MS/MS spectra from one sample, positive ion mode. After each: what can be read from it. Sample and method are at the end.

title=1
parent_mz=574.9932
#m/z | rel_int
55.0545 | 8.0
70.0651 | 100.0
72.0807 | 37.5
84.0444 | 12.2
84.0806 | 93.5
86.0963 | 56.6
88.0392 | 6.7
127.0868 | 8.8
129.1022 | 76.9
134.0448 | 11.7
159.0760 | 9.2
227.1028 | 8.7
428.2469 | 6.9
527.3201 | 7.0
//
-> Low-mass fragments fit 159.0760 C6H11N2O3+, 129.1022 C6H13N2O+, 127.0868 C6H11N2O+, 88.0392 C3H6NO2+, 86.0963 C5H12N+, 84.0806 C5H10N+, 84.0444 C4H6NO+, 72.0807 C4H10N+, 70.0651 C4H8N+, 55.0545 C4H7+. Possible markers: 86.0963 (leucine or isoleucine immonium), 84.0806 (lysine or pipecolate immonium), 70.0651 (proline immonium). Observed at 236 s.

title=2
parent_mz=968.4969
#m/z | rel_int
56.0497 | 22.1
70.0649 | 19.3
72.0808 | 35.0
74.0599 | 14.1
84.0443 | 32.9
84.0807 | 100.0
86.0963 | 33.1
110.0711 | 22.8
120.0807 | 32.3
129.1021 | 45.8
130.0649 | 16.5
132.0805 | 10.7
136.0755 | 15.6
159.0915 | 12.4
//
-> Low-mass fragments fit 159.0915 C10H11N2+, 136.0755 C8H10NO+, 132.0805 C9H10N+, 130.0649 C9H8N+, 129.1021 C6H13N2O+, 120.0807 C8H10N+, 110.0711 C5H8N3+, 86.0963 C5H12N+, 84.0807 C5H10N+, 84.0443 C4H6NO+, 74.0599 C3H8NO+, 72.0808 C4H10N+, 70.0649 C4H8N+, 56.0497 C3H6N+. Possible markers: 136.0755 (tyrosine immonium), 130.0649 (indole methylene), 120.0807 (phenylalanine immonium). Observed at 266 s.

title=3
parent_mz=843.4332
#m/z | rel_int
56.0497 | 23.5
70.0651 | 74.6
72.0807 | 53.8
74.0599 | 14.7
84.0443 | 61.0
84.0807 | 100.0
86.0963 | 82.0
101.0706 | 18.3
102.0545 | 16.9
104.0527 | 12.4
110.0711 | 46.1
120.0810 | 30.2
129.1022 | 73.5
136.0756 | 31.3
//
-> Low-mass fragments fit 136.0756 C8H10NO+, 129.1022 C6H13N2O+, 120.0810 C8H10N+, 110.0711 C5H8N3+, 102.0545 C4H8NO2+, 101.0706 C4H9N2O+, 86.0963 C5H12N+, 84.0807 C5H10N+, 84.0443 C4H6NO+, 74.0599 C3H8NO+, 72.0807 C4H10N+, 70.0651 C4H8N+, 56.0497 C3H6N+. Possible markers: 136.0756 (tyrosine immonium), 120.0810 (phenylalanine immonium), 110.0711 (histidine immonium). Observed at 270 s.

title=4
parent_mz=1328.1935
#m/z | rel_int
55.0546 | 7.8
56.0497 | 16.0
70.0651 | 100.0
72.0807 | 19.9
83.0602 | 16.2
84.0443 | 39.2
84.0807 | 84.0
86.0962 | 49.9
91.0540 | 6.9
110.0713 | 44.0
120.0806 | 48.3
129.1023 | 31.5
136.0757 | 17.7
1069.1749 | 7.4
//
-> Low-mass fragments fit 136.0757 C8H10NO+, 129.1023 C6H13N2O+, 120.0806 C8H10N+, 110.0713 C5H8N3+, 91.0540 C7H7+, 86.0962 C5H12N+, 84.0807 C5H10N+, 84.0443 C4H6NO+, 83.0602 C4H7N2+, 72.0807 C4H10N+, 70.0651 C4H8N+, 56.0497 C3H6N+, 55.0546 C4H7+. Possible markers: 136.0757 (tyrosine immonium), 120.0806 (phenylalanine immonium), 110.0713 (histidine immonium). Observed at 291 s.

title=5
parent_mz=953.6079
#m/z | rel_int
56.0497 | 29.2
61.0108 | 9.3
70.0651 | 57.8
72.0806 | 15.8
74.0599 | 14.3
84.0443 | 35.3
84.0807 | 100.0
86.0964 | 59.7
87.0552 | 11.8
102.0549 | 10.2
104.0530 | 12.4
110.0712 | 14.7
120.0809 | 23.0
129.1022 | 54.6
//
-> Low-mass fragments fit 129.1022 C6H13N2O+, 120.0809 C8H10N+, 110.0712 C5H8N3+, 102.0549 C4H8NO2+, 87.0552 C3H7N2O+, 86.0964 C5H12N+, 84.0807 C5H10N+, 84.0443 C4H6NO+, 74.0599 C3H8NO+, 72.0806 C4H10N+, 70.0651 C4H8N+, 56.0497 C3H6N+. Possible markers: 120.0809 (phenylalanine immonium), 86.0964 (leucine or isoleucine immonium), 84.0807 (lysine or pipecolate immonium). Observed at 291 s.

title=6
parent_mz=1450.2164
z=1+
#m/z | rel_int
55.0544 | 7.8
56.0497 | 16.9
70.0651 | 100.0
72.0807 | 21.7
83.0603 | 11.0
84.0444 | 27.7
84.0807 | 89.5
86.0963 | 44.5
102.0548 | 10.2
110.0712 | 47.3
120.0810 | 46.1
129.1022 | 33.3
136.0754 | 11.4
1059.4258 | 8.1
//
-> Low-mass fragments fit 136.0754 C8H10NO+, 129.1022 C6H13N2O+, 120.0810 C8H10N+, 110.0712 C5H8N3+, 102.0548 C4H8NO2+, 86.0963 C5H12N+, 84.0807 C5H10N+, 84.0444 C4H6NO+, 83.0603 C4H7N2+, 72.0807 C4H10N+, 70.0651 C4H8N+, 56.0497 C3H6N+, 55.0544 C4H7+. Possible markers: 120.0810 (phenylalanine immonium), 110.0712 (histidine immonium), 86.0963 (leucine or isoleucine immonium). Observed at 291 s.

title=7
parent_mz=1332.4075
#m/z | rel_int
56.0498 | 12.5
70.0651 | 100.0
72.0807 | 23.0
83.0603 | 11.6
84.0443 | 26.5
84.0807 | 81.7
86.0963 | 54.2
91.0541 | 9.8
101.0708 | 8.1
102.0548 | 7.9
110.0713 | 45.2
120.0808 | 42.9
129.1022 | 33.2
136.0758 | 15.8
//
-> Low-mass fragments fit 136.0758 C8H10NO+, 129.1022 C6H13N2O+, 120.0808 C8H10N+, 110.0713 C5H8N3+, 102.0548 C4H8NO2+, 101.0708 C4H9N2O+, 91.0541 C7H7+, 86.0963 C5H12N+, 84.0807 C5H10N+, 84.0443 C4H6NO+, 83.0603 C4H7N2+, 72.0807 C4H10N+, 70.0651 C4H8N+, 56.0498 C3H6N+. Possible markers: 136.0758 (tyrosine immonium), 120.0808 (phenylalanine immonium), 110.0713 (histidine immonium). Observed at 293 s.

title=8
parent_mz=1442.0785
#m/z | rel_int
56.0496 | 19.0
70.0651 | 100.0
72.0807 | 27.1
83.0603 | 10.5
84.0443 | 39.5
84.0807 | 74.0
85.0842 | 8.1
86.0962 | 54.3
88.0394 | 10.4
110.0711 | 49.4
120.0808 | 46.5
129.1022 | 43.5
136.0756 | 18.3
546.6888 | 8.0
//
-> Low-mass fragments fit 136.0756 C8H10NO+, 129.1022 C6H13N2O+, 120.0808 C8H10N+, 110.0711 C5H8N3+, 88.0394 C3H6NO2+, 86.0962 C5H12N+, 84.0807 C5H10N+, 84.0443 C4H6NO+, 83.0603 C4H7N2+, 72.0807 C4H10N+, 70.0651 C4H8N+, 56.0496 C3H6N+. Possible markers: 136.0756 (tyrosine immonium), 120.0808 (phenylalanine immonium), 110.0711 (histidine immonium). Observed at 293 s.

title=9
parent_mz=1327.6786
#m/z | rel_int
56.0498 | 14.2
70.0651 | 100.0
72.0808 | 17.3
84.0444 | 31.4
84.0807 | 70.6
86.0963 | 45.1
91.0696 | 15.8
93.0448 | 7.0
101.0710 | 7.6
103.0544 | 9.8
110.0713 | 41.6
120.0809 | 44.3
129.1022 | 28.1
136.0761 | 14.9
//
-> Low-mass fragments fit 136.0761 C8H10NO+, 129.1022 C6H13N2O+, 120.0809 C8H10N+, 110.0713 C5H8N3+, 103.0544 C8H7+, 101.0710 C4H9N2O+, 93.0448 C5H5N2+, 86.0963 C5H12N+, 84.0807 C5H10N+, 84.0444 C4H6NO+, 72.0808 C4H10N+, 70.0651 C4H8N+, 56.0498 C3H6N+. Possible markers: 120.0809 (phenylalanine immonium), 110.0713 (histidine immonium), 86.0963 (leucine or isoleucine immonium). Observed at 295 s.

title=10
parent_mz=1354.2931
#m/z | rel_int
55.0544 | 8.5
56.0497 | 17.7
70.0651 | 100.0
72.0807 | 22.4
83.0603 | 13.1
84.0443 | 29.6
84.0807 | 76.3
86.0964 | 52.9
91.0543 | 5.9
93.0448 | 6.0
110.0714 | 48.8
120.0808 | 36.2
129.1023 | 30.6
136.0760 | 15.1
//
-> Low-mass fragments fit 136.0760 C8H10NO+, 129.1023 C6H13N2O+, 120.0808 C8H10N+, 110.0714 C5H8N3+, 93.0448 C5H5N2+, 91.0543 C7H7+, 86.0964 C5H12N+, 84.0807 C5H10N+, 84.0443 C4H6NO+, 83.0603 C4H7N2+, 72.0807 C4H10N+, 70.0651 C4H8N+, 56.0497 C3H6N+, 55.0544 C4H7+. Possible markers: 136.0760 (tyrosine immonium), 120.0808 (phenylalanine immonium), 110.0714 (histidine immonium). Observed at 295 s.

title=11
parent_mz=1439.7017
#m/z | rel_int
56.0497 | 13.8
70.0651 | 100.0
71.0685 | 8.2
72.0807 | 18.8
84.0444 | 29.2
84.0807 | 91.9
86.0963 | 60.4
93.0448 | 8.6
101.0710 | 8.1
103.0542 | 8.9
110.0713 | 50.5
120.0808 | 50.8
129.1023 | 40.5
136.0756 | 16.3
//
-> Low-mass fragments fit 136.0756 C8H10NO+, 129.1023 C6H13N2O+, 120.0808 C8H10N+, 110.0713 C5H8N3+, 103.0542 C8H7+, 101.0710 C4H9N2O+, 93.0448 C5H5N2+, 86.0963 C5H12N+, 84.0807 C5H10N+, 84.0444 C4H6NO+, 72.0807 C4H10N+, 70.0651 C4H8N+, 56.0497 C3H6N+. Possible markers: 136.0756 (tyrosine immonium), 120.0808 (phenylalanine immonium), 110.0713 (histidine immonium). Observed at 295 s.

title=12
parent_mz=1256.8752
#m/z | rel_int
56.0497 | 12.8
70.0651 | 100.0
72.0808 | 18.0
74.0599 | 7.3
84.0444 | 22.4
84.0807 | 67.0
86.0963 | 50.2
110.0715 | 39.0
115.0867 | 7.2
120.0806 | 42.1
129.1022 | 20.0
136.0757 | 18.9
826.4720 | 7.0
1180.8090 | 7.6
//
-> Low-mass fragments fit 136.0757 C8H10NO+, 129.1022 C6H13N2O+, 120.0806 C8H10N+, 115.0867 C5H11N2O+, 110.0715 C5H8N3+, 86.0963 C5H12N+, 84.0807 C5H10N+, 84.0444 C4H6NO+, 74.0599 C3H8NO+, 72.0808 C4H10N+, 70.0651 C4H8N+, 56.0497 C3H6N+. Possible markers: 136.0757 (tyrosine immonium), 120.0806 (phenylalanine immonium), 110.0715 (histidine immonium). Observed at 296 s.

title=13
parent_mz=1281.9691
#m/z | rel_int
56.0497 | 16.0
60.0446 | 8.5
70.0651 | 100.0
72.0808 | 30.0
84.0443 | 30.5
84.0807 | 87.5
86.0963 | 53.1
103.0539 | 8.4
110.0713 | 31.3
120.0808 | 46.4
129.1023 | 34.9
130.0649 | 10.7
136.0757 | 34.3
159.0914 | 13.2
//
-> Low-mass fragments fit 159.0914 C10H11N2+, 136.0757 C8H10NO+, 130.0649 C9H8N+, 129.1023 C6H13N2O+, 120.0808 C8H10N+, 110.0713 C5H8N3+, 103.0539 C8H7+, 86.0963 C5H12N+, 84.0807 C5H10N+, 84.0443 C4H6NO+, 72.0808 C4H10N+, 70.0651 C4H8N+, 60.0446 C2H6NO+, 56.0497 C3H6N+. Possible markers: 136.0757 (tyrosine immonium), 120.0808 (phenylalanine immonium), 110.0713 (histidine immonium). Observed at 297 s.

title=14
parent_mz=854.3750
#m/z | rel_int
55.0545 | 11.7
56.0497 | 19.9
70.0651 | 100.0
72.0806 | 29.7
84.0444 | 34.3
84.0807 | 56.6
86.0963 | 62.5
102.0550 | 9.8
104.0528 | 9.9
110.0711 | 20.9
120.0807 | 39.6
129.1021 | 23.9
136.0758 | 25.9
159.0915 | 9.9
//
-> Low-mass fragments fit 159.0915 C10H11N2+, 136.0758 C8H10NO+, 129.1021 C6H13N2O+, 120.0807 C8H10N+, 110.0711 C5H8N3+, 102.0550 C4H8NO2+, 86.0963 C5H12N+, 84.0807 C5H10N+, 84.0444 C4H6NO+, 72.0806 C4H10N+, 70.0651 C4H8N+, 56.0497 C3H6N+, 55.0545 C4H7+. Possible markers: 136.0758 (tyrosine immonium), 120.0807 (phenylalanine immonium), 110.0711 (histidine immonium). Observed at 299 s.

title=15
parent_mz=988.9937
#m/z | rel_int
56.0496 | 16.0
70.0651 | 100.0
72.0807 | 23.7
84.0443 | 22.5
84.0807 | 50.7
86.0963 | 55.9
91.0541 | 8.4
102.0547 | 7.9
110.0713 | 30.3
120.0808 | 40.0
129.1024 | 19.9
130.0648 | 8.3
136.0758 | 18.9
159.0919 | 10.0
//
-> Low-mass fragments fit 159.0919 C10H11N2+, 136.0758 C8H10NO+, 130.0648 C9H8N+, 129.1024 C6H13N2O+, 120.0808 C8H10N+, 110.0713 C5H8N3+, 102.0547 C4H8NO2+, 91.0541 C7H7+, 86.0963 C5H12N+, 84.0807 C5H10N+, 84.0443 C4H6NO+, 72.0807 C4H10N+, 70.0651 C4H8N+, 56.0496 C3H6N+. Possible markers: 136.0758 (tyrosine immonium), 120.0808 (phenylalanine immonium), 110.0713 (histidine immonium). Observed at 300 s.

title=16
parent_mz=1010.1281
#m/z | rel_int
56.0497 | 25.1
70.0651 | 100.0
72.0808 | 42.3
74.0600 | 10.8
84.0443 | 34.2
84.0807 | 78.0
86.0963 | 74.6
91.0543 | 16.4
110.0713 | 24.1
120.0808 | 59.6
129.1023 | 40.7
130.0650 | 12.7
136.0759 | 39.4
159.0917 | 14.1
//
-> Low-mass fragments fit 159.0917 C10H11N2+, 136.0759 C8H10NO+, 130.0650 C9H8N+, 129.1023 C6H13N2O+, 120.0808 C8H10N+, 110.0713 C5H8N3+, 91.0543 C7H7+, 86.0963 C5H12N+, 84.0807 C5H10N+, 84.0443 C4H6NO+, 74.0600 C3H8NO+, 72.0808 C4H10N+, 70.0651 C4H8N+, 56.0497 C3H6N+. Possible markers: 136.0759 (tyrosine immonium), 120.0808 (phenylalanine immonium), 110.0713 (histidine immonium). Observed at 300 s.

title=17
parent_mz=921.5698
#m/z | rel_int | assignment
55.0545 | 11.7 | C4H7+
56.0496 | 17.7 | C3H6N+
70.0651 | 100.0 | C4H8N+
72.0807 | 34.2 | C4H10N+
74.0601 | 8.8 | C3H8NO+
84.0444 | 26.0 | C4H6NO+
84.0807 | 56.3 | C5H10N+
86.0964 | 58.1 | C5H12N+
87.0552 | 7.8 | C3H7N2O+
102.0551 | 9.1 | C4H8NO2+
110.0712 | 25.3 | C5H8N3+
120.0809 | 28.1 | C8H10N+
129.1021 | 25.4 | C6H13N2O+
136.0758 | 15.8 | C8H10NO+
//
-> Best ion formula, uncertain: C48H78N6NaO10+. This ion alone may not settle the call. Observed at 300 s.

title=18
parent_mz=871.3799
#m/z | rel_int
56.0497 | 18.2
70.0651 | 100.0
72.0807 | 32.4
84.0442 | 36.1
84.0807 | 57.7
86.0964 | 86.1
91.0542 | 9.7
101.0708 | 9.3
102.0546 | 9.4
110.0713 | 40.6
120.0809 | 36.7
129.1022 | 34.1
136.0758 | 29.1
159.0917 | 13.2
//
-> Low-mass fragments fit 159.0917 C10H11N2+, 136.0758 C8H10NO+, 129.1022 C6H13N2O+, 120.0809 C8H10N+, 110.0713 C5H8N3+, 102.0546 C4H8NO2+, 101.0708 C4H9N2O+, 91.0542 C7H7+, 86.0964 C5H12N+, 84.0807 C5H10N+, 84.0442 C4H6NO+, 72.0807 C4H10N+, 70.0651 C4H8N+, 56.0497 C3H6N+. Possible markers: 136.0758 (tyrosine immonium), 120.0809 (phenylalanine immonium), 110.0713 (histidine immonium). Observed at 302 s.

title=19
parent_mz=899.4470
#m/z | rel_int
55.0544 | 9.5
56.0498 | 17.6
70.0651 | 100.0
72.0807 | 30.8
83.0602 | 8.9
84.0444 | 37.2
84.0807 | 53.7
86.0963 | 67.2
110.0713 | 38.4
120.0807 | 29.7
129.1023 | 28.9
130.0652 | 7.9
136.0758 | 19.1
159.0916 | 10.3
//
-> Low-mass fragments fit 159.0916 C10H11N2+, 136.0758 C8H10NO+, 130.0652 C9H8N+, 129.1023 C6H13N2O+, 120.0807 C8H10N+, 110.0713 C5H8N3+, 86.0963 C5H12N+, 84.0807 C5H10N+, 84.0444 C4H6NO+, 83.0602 C4H7N2+, 72.0807 C4H10N+, 70.0651 C4H8N+, 56.0498 C3H6N+, 55.0544 C4H7+. Possible markers: 136.0758 (tyrosine immonium), 120.0807 (phenylalanine immonium), 110.0713 (histidine immonium). Observed at 302 s.

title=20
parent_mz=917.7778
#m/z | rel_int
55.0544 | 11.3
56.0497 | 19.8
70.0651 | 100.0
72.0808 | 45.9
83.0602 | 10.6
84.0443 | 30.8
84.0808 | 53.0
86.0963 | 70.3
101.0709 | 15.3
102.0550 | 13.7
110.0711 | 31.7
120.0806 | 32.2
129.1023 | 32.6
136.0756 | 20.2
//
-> Low-mass fragments fit 136.0756 C8H10NO+, 129.1023 C6H13N2O+, 120.0806 C8H10N+, 110.0711 C5H8N3+, 102.0550 C4H8NO2+, 101.0709 C4H9N2O+, 86.0963 C5H12N+, 84.0808 C5H10N+, 84.0443 C4H6NO+, 83.0602 C4H7N2+, 72.0808 C4H10N+, 70.0651 C4H8N+, 56.0497 C3H6N+, 55.0544 C4H7+. Possible markers: 136.0756 (tyrosine immonium), 120.0806 (phenylalanine immonium), 110.0711 (histidine immonium). Observed at 303 s.

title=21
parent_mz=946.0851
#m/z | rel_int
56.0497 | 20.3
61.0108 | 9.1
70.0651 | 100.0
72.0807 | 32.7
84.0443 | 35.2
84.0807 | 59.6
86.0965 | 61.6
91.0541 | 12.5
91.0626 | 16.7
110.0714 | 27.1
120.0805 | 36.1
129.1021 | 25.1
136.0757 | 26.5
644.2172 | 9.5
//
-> Low-mass fragments fit 136.0757 C8H10NO+, 129.1021 C6H13N2O+, 120.0805 C8H10N+, 110.0714 C5H8N3+, 91.0541 C7H7+, 86.0965 C5H12N+, 84.0807 C5H10N+, 84.0443 C4H6NO+, 72.0807 C4H10N+, 70.0651 C4H8N+, 56.0497 C3H6N+. Possible markers: 136.0757 (tyrosine immonium), 120.0805 (phenylalanine immonium), 110.0714 (histidine immonium). Observed at 304 s.

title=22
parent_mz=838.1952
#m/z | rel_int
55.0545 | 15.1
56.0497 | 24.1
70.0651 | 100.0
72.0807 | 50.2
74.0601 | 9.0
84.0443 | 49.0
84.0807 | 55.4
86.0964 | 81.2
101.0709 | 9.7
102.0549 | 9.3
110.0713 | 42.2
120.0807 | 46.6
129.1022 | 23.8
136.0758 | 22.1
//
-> Low-mass fragments fit 136.0758 C8H10NO+, 129.1022 C6H13N2O+, 120.0807 C8H10N+, 110.0713 C5H8N3+, 102.0549 C4H8NO2+, 101.0709 C4H9N2O+, 86.0964 C5H12N+, 84.0807 C5H10N+, 84.0443 C4H6NO+, 74.0601 C3H8NO+, 72.0807 C4H10N+, 70.0651 C4H8N+, 56.0497 C3H6N+, 55.0545 C4H7+. Possible markers: 136.0758 (tyrosine immonium), 120.0807 (phenylalanine immonium), 110.0713 (histidine immonium). Observed at 304 s.

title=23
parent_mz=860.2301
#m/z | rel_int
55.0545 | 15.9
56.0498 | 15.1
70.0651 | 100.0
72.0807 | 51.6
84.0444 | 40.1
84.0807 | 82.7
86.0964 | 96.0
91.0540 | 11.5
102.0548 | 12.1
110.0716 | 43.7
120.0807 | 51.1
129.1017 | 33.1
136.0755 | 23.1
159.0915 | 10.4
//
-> Low-mass fragments fit 159.0915 C10H11N2+, 136.0755 C8H10NO+, 120.0807 C8H10N+, 110.0716 C5H8N3+, 102.0548 C4H8NO2+, 91.0540 C7H7+, 86.0964 C5H12N+, 84.0807 C5H10N+, 84.0444 C4H6NO+, 72.0807 C4H10N+, 70.0651 C4H8N+, 56.0498 C3H6N+, 55.0545 C4H7+. Possible markers: 136.0755 (tyrosine immonium), 120.0807 (phenylalanine immonium), 110.0716 (histidine immonium). Observed at 305 s.

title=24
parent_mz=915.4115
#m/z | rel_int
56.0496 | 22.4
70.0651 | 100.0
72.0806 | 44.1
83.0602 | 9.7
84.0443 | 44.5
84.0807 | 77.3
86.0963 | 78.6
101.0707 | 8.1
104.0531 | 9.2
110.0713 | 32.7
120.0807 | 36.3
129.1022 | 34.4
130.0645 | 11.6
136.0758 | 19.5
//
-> Low-mass fragments fit 136.0758 C8H10NO+, 129.1022 C6H13N2O+, 120.0807 C8H10N+, 110.0713 C5H8N3+, 101.0707 C4H9N2O+, 86.0963 C5H12N+, 84.0807 C5H10N+, 84.0443 C4H6NO+, 83.0602 C4H7N2+, 72.0806 C4H10N+, 70.0651 C4H8N+, 56.0496 C3H6N+. Possible markers: 136.0758 (tyrosine immonium), 120.0807 (phenylalanine immonium), 110.0713 (histidine immonium). Observed at 305 s.

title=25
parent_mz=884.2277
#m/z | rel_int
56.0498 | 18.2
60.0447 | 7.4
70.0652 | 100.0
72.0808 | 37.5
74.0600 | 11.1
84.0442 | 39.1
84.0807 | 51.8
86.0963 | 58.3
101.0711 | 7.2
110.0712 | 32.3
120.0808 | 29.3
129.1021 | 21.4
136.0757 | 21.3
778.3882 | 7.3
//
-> Low-mass fragments fit 136.0757 C8H10NO+, 129.1021 C6H13N2O+, 120.0808 C8H10N+, 110.0712 C5H8N3+, 101.0711 C4H9N2O+, 86.0963 C5H12N+, 84.0807 C5H10N+, 84.0442 C4H6NO+, 74.0600 C3H8NO+, 72.0808 C4H10N+, 70.0652 C4H8N+, 60.0447 C2H6NO+, 56.0498 C3H6N+. Possible markers: 136.0757 (tyrosine immonium), 120.0808 (phenylalanine immonium), 110.0712 (histidine immonium). Observed at 305 s.

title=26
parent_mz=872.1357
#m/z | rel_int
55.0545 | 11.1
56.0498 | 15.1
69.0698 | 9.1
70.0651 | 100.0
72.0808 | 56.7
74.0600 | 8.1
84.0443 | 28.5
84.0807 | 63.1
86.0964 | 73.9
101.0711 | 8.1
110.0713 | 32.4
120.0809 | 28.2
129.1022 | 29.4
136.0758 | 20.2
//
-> Low-mass fragments fit 136.0758 C8H10NO+, 129.1022 C6H13N2O+, 120.0809 C8H10N+, 110.0713 C5H8N3+, 101.0711 C4H9N2O+, 86.0964 C5H12N+, 84.0807 C5H10N+, 84.0443 C4H6NO+, 74.0600 C3H8NO+, 72.0808 C4H10N+, 70.0651 C4H8N+, 69.0698 C5H9+, 56.0498 C3H6N+, 55.0545 C4H7+. Possible markers: 136.0758 (tyrosine immonium), 120.0809 (phenylalanine immonium), 110.0713 (histidine immonium). Observed at 307 s.

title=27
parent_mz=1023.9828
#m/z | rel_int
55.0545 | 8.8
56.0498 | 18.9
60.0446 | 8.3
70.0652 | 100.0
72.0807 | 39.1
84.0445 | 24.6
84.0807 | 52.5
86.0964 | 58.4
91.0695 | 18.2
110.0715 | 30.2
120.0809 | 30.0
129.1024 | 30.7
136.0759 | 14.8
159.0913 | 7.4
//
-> Low-mass fragments fit 159.0913 C10H11N2+, 136.0759 C8H10NO+, 129.1024 C6H13N2O+, 120.0809 C8H10N+, 110.0715 C5H8N3+, 86.0964 C5H12N+, 84.0807 C5H10N+, 84.0445 C4H6NO+, 72.0807 C4H10N+, 70.0652 C4H8N+, 60.0446 C2H6NO+, 56.0498 C3H6N+, 55.0545 C4H7+. Possible markers: 120.0809 (phenylalanine immonium), 110.0715 (histidine immonium), 86.0964 (leucine or isoleucine immonium). Observed at 307 s.

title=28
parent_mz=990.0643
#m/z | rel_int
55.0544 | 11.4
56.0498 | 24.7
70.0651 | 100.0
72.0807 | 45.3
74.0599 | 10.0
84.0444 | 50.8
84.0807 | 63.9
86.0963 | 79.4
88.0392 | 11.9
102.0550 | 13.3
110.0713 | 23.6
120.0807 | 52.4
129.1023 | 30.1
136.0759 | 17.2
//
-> Low-mass fragments fit 136.0759 C8H10NO+, 129.1023 C6H13N2O+, 120.0807 C8H10N+, 110.0713 C5H8N3+, 102.0550 C4H8NO2+, 88.0392 C3H6NO2+, 86.0963 C5H12N+, 84.0807 C5H10N+, 84.0444 C4H6NO+, 74.0599 C3H8NO+, 72.0807 C4H10N+, 70.0651 C4H8N+, 56.0498 C3H6N+, 55.0544 C4H7+. Possible markers: 136.0759 (tyrosine immonium), 120.0807 (phenylalanine immonium), 110.0713 (histidine immonium). Observed at 307 s.

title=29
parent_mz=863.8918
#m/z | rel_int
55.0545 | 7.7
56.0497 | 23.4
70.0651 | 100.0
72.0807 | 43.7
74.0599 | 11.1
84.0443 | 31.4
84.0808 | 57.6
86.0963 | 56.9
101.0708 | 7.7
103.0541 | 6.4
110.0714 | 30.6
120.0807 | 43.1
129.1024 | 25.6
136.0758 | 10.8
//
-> Low-mass fragments fit 136.0758 C8H10NO+, 129.1024 C6H13N2O+, 120.0807 C8H10N+, 110.0714 C5H8N3+, 103.0541 C8H7+, 101.0708 C4H9N2O+, 86.0963 C5H12N+, 84.0808 C5H10N+, 84.0443 C4H6NO+, 74.0599 C3H8NO+, 72.0807 C4H10N+, 70.0651 C4H8N+, 56.0497 C3H6N+, 55.0545 C4H7+. Possible markers: 120.0807 (phenylalanine immonium), 110.0714 (histidine immonium), 86.0963 (leucine or isoleucine immonium). Observed at 310 s.

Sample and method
Organism or sample type: Mus musculus
Mass spectrometer: Q Exactive
Material: ileum
Extract: 70% methanol
Title: BAAT knockout mouse metabolome
Keywords: Mouse, bile acid, BAAT
